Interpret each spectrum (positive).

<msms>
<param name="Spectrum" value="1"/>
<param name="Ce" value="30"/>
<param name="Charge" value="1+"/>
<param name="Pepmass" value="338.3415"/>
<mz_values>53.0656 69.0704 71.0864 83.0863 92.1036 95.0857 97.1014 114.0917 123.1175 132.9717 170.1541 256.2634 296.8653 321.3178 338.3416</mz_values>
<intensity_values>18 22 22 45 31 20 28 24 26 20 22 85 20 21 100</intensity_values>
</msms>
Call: [M+H]+ of C22H43NO; probably amylamine-C17:1, CCCCCCC=CCCCCCCCCC(=O)NCCCCC or a near isomer. RT 4.4 min.
Peak assignments: 69.0704 = C5H9+ | 71.0864 = C5H11+ | 83.0863 = C6H11+ | 95.0857 = C7H11+ | 97.1014 = C7H13+ | 114.0917 = C6H12NO+ | 123.1175 = C9H15+ | 170.1541 = C10H20NO+ | 256.2634 = C16H34NO+ (C6H10 lost) | 338.3416 = C22H44NO+ (precursor)

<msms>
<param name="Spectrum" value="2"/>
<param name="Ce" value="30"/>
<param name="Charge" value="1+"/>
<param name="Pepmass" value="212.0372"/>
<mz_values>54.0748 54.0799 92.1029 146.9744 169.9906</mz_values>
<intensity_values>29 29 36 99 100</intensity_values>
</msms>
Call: Probably not a sample metabolite as such: iron adduct ion, FeC8H14NO2+. This scan alone may not settle the call. RT 4.4 min.

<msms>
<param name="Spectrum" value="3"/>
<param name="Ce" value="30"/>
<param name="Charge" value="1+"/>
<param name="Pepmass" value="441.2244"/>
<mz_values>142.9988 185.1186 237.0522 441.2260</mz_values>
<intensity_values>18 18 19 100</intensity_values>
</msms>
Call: Tentative composition C24H34NaO6+. RT 4.5 min.
Peak assignments: 142.9988 = C5H3O5+ | 185.1186 = C10H17O3+ | 237.0522 = C13H10NaO3+ | 441.2260 = C24H34NaO6+ (precursor)
Chance of each structure for C24H34O6 [M+Na]+: COCC(Cc1ccc(OC)c(OC)c1)C(COC)Cc1ccc(OC)c(OC)c1: 0.30 | something else: 0.70

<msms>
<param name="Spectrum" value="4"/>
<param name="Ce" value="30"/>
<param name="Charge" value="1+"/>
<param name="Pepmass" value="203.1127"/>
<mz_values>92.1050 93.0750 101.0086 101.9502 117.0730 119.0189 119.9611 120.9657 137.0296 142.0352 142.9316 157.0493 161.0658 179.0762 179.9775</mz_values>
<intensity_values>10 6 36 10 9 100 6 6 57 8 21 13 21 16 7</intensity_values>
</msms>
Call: Probably not a sample metabolite as such: magnesium adduct ion, MgC8H19O4+. RT 4.5 min.

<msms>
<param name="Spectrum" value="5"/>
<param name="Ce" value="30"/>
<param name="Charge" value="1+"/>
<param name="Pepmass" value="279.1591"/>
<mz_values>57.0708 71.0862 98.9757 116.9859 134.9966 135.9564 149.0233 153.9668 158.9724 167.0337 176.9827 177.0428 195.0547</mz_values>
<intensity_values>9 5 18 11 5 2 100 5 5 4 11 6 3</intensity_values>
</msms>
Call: [M+H]+ of C16H22O4; best candidate, uncertain: MEHP, CCCCC(CC)COC(=O)c1ccccc1C(=O)O. RT 4.5 min.
Peak assignments: 57.0708 = C4H9+ | 71.0862 = C5H11+ | 149.0233 = C8H5O3+
Chance of each structure for C16H22O4 [M+H]+: MEHP, CCCCC(CC)COC(=O)c1ccccc1C(=O)O: 0.55 | Dibutyl phthalate, CCCCOC(=O)c1ccccc1C(=O)OCCCC: 0.08 | Octyl hydrogen phthalate, CCCCCCCCOC(=O)c1ccccc1C(=O)O: 0.06 | Diisobutyl phthalate, CC(C)COC(=O)c1ccccc1C(=O)OCC(C)C: 0.04 | something else: 0.27

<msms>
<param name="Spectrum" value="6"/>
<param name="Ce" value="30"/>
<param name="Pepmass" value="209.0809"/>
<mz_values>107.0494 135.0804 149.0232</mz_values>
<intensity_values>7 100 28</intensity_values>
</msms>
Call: C11H13O4+; most likely C11H12O4 as [M+H]+. No structure assigned. The spectrum may be mixed. RT 4.4 min.
Peak assignments: 107.0494 = C7H7O+ | 135.0804 = C9H11O+ (C2H2O3 lost) | 149.0232 = C8H5O3+ (C3H8O lost)

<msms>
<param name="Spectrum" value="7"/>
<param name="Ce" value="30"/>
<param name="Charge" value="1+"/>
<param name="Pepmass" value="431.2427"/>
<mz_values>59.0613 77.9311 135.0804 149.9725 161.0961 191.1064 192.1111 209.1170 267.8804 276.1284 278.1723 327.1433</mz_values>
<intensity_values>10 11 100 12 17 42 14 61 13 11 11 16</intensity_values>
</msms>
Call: C25H35O6+; most likely C25H34O6 as [M+H]+. No structure assigned. RT 4.5 min.
Peak assignments: 135.0804 = C9H11O+ | 161.0961 = C11H13O+ | 191.1064 = C12H15O2+ | 209.1170 = C12H17O3+

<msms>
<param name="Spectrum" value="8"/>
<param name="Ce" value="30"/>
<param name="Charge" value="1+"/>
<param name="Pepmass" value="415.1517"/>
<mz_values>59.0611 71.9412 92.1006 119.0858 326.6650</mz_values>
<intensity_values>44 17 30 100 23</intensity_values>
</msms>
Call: The ion is C21H28KO6+. Another ion of the same compound would help confirm this. Much of the strong signal is not assigned to this ion. RT 4.4 min.

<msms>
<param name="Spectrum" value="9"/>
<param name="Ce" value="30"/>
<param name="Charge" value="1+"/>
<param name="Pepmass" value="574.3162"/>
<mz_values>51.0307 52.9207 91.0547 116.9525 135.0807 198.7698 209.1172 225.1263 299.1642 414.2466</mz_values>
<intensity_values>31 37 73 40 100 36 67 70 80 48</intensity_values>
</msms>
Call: [M+NH4]+ of C35H40O6; best candidate, uncertain: CC(C)(c1ccc(OCC(O)COCc2ccccc2)cc1)c1ccc(OCC(O)COCc2ccccc2)cc1. This scan alone may not settle the call. RT 4.4 min.
Peak assignments: 91.0547 = C7H7+ | 135.0807 = C9H11O+ | 209.1172 = C12H17O3+ | 299.1642 = C19H23O3+
Chance of each structure for C35H40O6 [M+NH4]+: CC(C)(c1ccc(OCC(O)COCc2ccccc2)cc1)c1ccc(OCC(O)COCc2ccccc2)cc1: 0.66 | something else: 0.34

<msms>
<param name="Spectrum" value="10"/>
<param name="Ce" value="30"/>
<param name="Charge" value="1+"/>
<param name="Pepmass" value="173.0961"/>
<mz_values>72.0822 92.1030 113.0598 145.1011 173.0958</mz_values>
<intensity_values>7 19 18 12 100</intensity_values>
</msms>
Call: Tentative composition C12H13O+. This scan alone may not settle the call. The spectrum may be mixed. RT 4.5 min.

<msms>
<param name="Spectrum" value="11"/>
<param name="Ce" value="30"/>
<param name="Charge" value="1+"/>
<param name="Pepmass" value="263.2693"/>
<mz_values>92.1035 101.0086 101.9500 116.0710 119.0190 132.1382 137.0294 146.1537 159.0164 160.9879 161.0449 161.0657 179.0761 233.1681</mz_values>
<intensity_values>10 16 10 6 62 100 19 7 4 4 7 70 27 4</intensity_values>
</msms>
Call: Tentative composition C14H35N2O2+. Much of the strong signal is not assigned to this ion. The spectrum may be mixed. RT 4.5 min.

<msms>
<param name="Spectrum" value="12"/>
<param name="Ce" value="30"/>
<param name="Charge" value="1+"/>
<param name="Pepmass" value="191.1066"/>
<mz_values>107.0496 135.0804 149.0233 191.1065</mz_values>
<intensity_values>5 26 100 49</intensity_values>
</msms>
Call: The ion is C12H15O2+. Another ion of the same compound would help confirm this. Much of the strong signal is not assigned to this ion. RT 4.4 min.

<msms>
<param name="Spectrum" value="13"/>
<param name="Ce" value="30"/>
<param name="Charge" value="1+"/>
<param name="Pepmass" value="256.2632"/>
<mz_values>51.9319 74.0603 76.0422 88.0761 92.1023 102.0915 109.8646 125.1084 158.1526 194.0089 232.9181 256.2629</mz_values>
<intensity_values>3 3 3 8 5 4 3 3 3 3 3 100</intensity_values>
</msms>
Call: Tentative composition C16H34NO+. Possibly formed in the source. RT 4.4 min.

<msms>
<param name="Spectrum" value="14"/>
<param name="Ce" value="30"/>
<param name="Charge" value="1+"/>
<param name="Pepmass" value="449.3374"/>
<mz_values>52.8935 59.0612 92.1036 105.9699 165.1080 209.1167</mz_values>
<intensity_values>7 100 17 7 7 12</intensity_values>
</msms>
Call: Tentative composition C26H45N2O4+. This scan alone may not settle the call. RT 4.5 min.
Peak assignments: 59.0612 = C2H7N2+

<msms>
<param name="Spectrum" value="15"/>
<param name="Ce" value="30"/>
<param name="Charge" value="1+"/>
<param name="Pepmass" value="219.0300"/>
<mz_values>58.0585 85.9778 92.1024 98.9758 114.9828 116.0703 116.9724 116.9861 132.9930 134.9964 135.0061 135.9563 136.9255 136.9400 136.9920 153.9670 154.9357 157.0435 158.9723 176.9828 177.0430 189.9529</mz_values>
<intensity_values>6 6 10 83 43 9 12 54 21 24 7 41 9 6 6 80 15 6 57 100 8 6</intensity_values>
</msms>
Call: Reads as inorganic or metal-containing ion. The spectrum may be mixed. RT 4.5 min.

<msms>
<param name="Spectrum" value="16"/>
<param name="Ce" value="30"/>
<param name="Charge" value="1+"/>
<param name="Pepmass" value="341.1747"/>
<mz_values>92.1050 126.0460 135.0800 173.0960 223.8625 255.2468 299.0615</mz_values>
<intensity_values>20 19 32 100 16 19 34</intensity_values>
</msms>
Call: [M+H]+ of C21H24O4, probably Bisphenol A diglycidyl ether, CC(C)(c1ccc(OCC2CO2)cc1)c1ccc(OCC2CO2)cc1. The spectrum may be mixed. RT 4.4 min.
Peak assignments: 126.0460 = C10H6+• | 135.0800 = C9H11O+ | 173.0960 = C12H13O+
Chance of each structure: Bisphenol A diglycidyl ether, CC(C)(c1ccc(OCC2CO2)cc1)c1ccc(OCC2CO2)cc1 as [M+H]+: 0.83 | Bisphenol A (2,3-dihydroxypropyl) glycidyl ether, CC(C)(c1ccc(OCC(O)CO)cc1)c1ccc(OCC2CO2)cc1 as [M+H-H2O]+: 0.03 | something else: 0.14

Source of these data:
Organism: Homo sapiens
Acquired on: Thermo Q Exactive Orbitrap
Extract: MeOH:MeCN:H2O (5:3:2)
Method: lipidomics, positive mode
Material: cultured CD34+-derived reticulocytes
Data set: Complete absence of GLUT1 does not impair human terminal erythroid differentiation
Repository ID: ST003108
